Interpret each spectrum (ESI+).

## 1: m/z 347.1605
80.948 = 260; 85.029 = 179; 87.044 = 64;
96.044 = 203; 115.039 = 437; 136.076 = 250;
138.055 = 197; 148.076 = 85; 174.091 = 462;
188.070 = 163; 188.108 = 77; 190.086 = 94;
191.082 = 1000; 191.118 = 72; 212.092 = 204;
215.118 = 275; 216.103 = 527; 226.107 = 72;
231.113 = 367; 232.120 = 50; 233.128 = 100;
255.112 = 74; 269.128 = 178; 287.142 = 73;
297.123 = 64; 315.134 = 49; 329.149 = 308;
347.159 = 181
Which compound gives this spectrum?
Best ion formula, uncertain: C18H23N2O5+. Elutes at 4.0 min.
Peaks:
85.029 = C4H5O2+
87.044 = C4H7O2+
96.044 = C5H6NO+
115.039 = C5H7O3+
136.076 = C8H10NO+
138.055 = C7H8NO2+
148.076 = C9H10NO+ (C9H13NO4 lost)
174.091 = C11H12NO+ (C7H11NO4 lost)
188.070 = C11H10NO2+ (C7H13NO3 lost)
188.108 = C12H14NO+ (C6H9NO4 lost)
190.086 = C11H12NO2+ (C7H11NO3 lost)
191.082 = C10H11N2O2+ (C8H12O3 lost)
191.118 = C11H15N2O+ (C7H8O4 lost)
212.092 = C10H14NO4+ (C8H9NO lost)
215.118 = C13H15N2O+ (C5H8O4 lost)
216.103 = C13H14NO2+ (C5H9NO3 lost)
226.107 = C11H16NO4+ (C7H7NO lost)
231.113 = C13H15N2O2+ (C5H8O3 lost)
233.128 = C13H17N2O2+ (C5H6O3 lost)
255.112 = C15H15N2O2+ (C3H8O3 lost)
269.128 = C16H17N2O2+ (C2H6O3 lost)
297.123 = C17H17N2O3+ (CH6O2 lost)
315.134 = C17H19N2O4+ (CH4O lost)
329.149 = C18H21N2O4+ (H2O lost)
347.159 = C18H23N2O5+ precursor

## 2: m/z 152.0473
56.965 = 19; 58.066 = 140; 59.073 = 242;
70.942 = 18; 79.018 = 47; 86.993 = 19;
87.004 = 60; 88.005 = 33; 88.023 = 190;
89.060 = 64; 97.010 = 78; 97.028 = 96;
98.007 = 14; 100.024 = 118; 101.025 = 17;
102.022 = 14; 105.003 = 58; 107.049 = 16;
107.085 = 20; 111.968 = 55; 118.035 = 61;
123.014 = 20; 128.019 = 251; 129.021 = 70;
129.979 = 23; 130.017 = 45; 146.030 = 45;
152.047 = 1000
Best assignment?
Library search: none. No confident formula. Small ions: 107.049 C7H7O+, 97.028 C5H5O2+, 89.060 C4H9O2+, 79.018 C5H3O+, 58.066 C3H8N+. Possible markers: 89.060 (polyethylene glycol unit). Elutes at 4.0 min.

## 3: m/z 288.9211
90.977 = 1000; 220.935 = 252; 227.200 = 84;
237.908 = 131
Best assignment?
Likely inorganic or metal-containing ion. Elutes at 4.0 min.

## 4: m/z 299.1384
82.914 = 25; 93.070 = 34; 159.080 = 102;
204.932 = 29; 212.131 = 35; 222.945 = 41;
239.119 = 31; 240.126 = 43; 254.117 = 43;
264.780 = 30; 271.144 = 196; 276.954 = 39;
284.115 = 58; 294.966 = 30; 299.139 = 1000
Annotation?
Best ion formula, uncertain: C17H19N2O3+. Elutes at 4.1 min.
Peaks:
93.070 = C7H9+
159.080 = C11H11O+ (C6H8N2O2 lost)
212.131 = C14H16N2+•
240.126 = C15H16N2O+•
254.117 = C16H16NO2+ (CH3NO lost)
271.144 = C16H19N2O2+ (CO lost)
284.115 = C16H16N2O3+•
299.139 = C17H19N2O3+ precursor

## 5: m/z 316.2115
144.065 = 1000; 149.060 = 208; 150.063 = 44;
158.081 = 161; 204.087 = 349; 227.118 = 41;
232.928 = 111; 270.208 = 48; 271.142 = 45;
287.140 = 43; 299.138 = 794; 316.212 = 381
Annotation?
Ion C16H30NO5+, likely [M+H]+ of C16H29NO5; structure open. Class: Carboxylic acids and derivatives. A better scan would help confirm this. Elutes at 4.1 min.
Peaks:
144.065 = C6H10NO3+ (C10H20O2 lost)
149.060 = C9H9O2+ (C7H21NO3 lost)
158.081 = C7H12NO3+ (C9H18O2 lost)
204.087 = C8H14NO5+ (C8H16 lost)
316.212 = C16H30NO5+ precursor

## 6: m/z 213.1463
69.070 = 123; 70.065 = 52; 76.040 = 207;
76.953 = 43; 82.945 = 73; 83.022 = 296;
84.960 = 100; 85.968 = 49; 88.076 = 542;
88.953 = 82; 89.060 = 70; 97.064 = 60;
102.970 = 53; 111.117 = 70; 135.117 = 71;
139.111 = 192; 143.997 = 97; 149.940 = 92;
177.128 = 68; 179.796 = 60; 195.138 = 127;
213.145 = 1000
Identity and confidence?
The ion is C10H22NaO3+. This ion alone may not settle the call. Elutes at 4.1 min.

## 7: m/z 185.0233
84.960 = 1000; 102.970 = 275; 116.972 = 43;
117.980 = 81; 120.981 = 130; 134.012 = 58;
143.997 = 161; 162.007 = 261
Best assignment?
Likely calcium adduct ion: CaC5H9N2O3+. Elutes at 4.1 min.

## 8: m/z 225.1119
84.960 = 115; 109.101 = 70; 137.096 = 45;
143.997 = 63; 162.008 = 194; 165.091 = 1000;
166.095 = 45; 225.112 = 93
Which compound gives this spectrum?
Best ion formula, uncertain: C12H17O4+. Possibly formed in the source. Elutes at 4.1 min.
Peaks:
109.101 = C8H13+ (C4H4O4 lost)
137.096 = C9H13O+ (C3H4O3 lost)
165.091 = C10H13O2+ (C2H4O2 lost)
225.112 = C12H17O4+ precursor

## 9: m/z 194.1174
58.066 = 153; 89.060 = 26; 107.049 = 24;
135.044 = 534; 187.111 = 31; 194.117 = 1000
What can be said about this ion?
Tentatively (4-carboxyphenyl)methyl-trimethylazanium, C[N+](C)(C)Cc1ccc(C(=O)O)cc1 (C11H16NO2, [M]+). Elutes at 4.2 min.
Chance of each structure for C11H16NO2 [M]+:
(4-carboxyphenyl)methyl-trimethylazanium, C[N+](C)(C)Cc1ccc(C(=O)O)cc1, p=0.57
(3-carboxyphenyl)methyl-trimethylazanium, C[N+](C)(C)Cc1cccc(C(=O)O)c1, p=0.06
none of these, p=0.37
Peaks:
58.066 = C3H8N+ (C8H8O2 lost)
107.049 = C7H7O+ (C4H9NO lost)
135.044 = C8H7O2+ (C3H9N lost)
194.117 = C11H16NO2+ precursor

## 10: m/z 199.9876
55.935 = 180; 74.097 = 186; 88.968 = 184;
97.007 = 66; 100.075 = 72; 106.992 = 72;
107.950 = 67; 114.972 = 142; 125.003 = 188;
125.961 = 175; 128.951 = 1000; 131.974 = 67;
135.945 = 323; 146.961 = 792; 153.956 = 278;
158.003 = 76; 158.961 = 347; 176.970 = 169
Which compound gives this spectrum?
Likely inorganic or metal-containing ion. Elutes at 4.2 min.

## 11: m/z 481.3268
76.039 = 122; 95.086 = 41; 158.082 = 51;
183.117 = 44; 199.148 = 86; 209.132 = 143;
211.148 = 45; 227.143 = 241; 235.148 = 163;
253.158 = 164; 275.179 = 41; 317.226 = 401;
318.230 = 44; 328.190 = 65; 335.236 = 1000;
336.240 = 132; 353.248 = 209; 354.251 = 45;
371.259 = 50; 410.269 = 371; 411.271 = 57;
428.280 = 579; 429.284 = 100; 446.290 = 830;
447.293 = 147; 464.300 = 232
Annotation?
Tentatively 7-oxo-glycodeoxycholate, CC(CCC(=O)NCC(=O)O)C1CCC2C3C(=O)CC4CC(O)CCC4(C)C3CC(O)C12C (C26H41NO6, [M+NH4]+). Class: Steroids and steroid derivatives. Elutes at 4.2 min.
Chance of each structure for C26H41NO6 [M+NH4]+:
7-oxo-glycodeoxycholate, CC(CCC(=O)NCC(=O)O)C1CCC2C3C(=O)CC4CC(O)CCC4(C)C3CC(O)C12C, p=0.61
none of these, p=0.39
Peaks:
76.039 = C2H6NO2+
95.086 = C7H11+
158.082 = C7H12NO3+
183.117 = C14H15+
199.148 = C15H19+
209.132 = C16H17+
211.148 = C16H19+
227.143 = C16H19O+
235.148 = C18H19+
253.158 = C18H21O+
317.226 = C24H29+ (C2H16N2O6 lost)
335.236 = C24H31O+ (C2H14N2O5 lost)
353.248 = C24H33O2+ (C2H12N2O4 lost)
371.259 = C24H35O3+ (C2H10N2O3 lost)
410.269 = C26H36NO3+ (H9NO3 lost)
428.280 = C26H38NO4+ (2 H2O + NH3 lost)
446.290 = C26H40NO5+ (H2O + NH3 lost)
464.300 = C26H42NO6+ (NH3 lost)

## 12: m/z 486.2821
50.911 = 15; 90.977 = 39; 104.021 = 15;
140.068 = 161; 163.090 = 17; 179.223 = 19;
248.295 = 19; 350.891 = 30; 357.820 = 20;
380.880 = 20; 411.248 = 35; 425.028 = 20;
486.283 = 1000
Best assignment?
Best ion formula, uncertain: C26H41NNaO6+. A better scan would help confirm this. Elutes at 4.2 min.

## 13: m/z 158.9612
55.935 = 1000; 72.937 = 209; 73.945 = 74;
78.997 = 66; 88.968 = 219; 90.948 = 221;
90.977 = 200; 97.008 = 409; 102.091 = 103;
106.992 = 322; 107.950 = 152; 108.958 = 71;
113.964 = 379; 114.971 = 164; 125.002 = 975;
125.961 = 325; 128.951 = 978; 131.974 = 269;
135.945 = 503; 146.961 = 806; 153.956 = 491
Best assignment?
Likely inorganic or metal-containing ion. Elutes at 4.2 min.

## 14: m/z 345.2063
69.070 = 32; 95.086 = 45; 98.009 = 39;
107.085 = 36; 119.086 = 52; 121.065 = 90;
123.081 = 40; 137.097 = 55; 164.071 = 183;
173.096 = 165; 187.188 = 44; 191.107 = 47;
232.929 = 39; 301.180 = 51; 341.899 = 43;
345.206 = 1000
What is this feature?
Best ion formula, uncertain: C21H29O4+. Elutes at 4.2 min.
Chance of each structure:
Hydrocortisone, CC12CCC(=O)C=C1CCC1C2C(O)CC2(C)C1CCC2(O)C(=O)CO as [M+H-H2O]+, p=0.23
Formebolone, CC12C=C(C=O)C(=O)C=C1CCC1C2C(O)CC2(C)C1CCC2(C)O as [M+H]+, p=0.06
CC(=O)C1CCC2(O)C3CCC4=CC(=O)CCC4(C)C3C(=O)CC12C as [M+H]+, p=0.05
none of these, p=0.66
Peaks:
69.070 = C5H9+
95.086 = C7H11+
107.085 = C8H11+
119.086 = C9H11+
121.065 = C8H9O+
123.081 = C8H11O+
137.097 = C9H13O+
173.096 = C12H13O+ (C9H16O3 lost)
191.107 = C12H15O2+ (C9H14O2 lost)
301.180 = C19H25O3+ (C2H4O lost)
345.206 = C21H29O4+ precursor

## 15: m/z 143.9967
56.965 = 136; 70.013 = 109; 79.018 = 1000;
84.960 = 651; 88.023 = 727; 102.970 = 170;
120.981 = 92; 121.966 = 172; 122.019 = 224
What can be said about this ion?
Likely inorganic or metal-containing ion. A better scan would help confirm this. Elutes at 4.2 min.

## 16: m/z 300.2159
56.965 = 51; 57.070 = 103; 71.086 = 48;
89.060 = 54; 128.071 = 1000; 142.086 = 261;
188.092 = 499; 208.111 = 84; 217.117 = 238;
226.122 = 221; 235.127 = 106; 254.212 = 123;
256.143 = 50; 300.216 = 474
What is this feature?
Ion C16H30NO4+, likely [M+H]+ of C16H29NO4; structure open. A better scan would help confirm this. Elutes at 4.3 min.
Chance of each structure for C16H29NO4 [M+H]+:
4-(2-ethylhexoxy)-4-oxo-2-pyrrolidin-1-ylbutanoic acid, CCCCC(CC)COC(=O)CC(C(=O)O)N1CCCC1, p=0.16
CCCCC(CC)COC(=O)CCN1CCCC1C(=O)O (in silico), p=0.06
none of these, p=0.78
Peaks:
57.070 = C4H9+
71.086 = C5H11+
128.071 = C6H10NO2+ (C10H20O2 lost)
142.086 = C7H12NO2+ (C9H18O2 lost)
188.092 = C8H14NO4+ (C8H16 lost)
254.212 = C15H28NO2+ (CH2O2 lost)
300.216 = C16H30NO4+ precursor

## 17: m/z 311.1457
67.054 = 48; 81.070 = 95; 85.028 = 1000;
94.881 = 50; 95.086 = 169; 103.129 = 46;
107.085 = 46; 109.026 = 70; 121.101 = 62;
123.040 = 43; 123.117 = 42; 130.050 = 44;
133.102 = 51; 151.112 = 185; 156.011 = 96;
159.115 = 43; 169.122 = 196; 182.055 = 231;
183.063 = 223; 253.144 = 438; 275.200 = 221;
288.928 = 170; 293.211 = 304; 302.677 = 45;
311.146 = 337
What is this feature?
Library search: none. No confident formula. Small ions: 169.122 C10H17O2+, 151.112 C10H15O+, 133.102 C10H13+, 121.101 C9H13+, 95.086 C7H11+, 85.028 C4H5O2+, 81.070 C6H9+. Elutes at 4.3 min.

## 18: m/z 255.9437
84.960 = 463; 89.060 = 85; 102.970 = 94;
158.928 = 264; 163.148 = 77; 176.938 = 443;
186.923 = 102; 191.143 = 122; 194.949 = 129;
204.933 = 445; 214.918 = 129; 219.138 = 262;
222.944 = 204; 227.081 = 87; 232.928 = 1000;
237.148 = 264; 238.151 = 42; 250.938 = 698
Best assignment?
Likely inorganic or metal-containing ion. Elutes at 4.3 min.

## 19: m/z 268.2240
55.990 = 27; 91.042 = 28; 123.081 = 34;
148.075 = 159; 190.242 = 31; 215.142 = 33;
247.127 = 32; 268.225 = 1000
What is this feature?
The ion is C14H31NNaO2+. This ion alone may not settle the call. Elutes at 4.3 min.
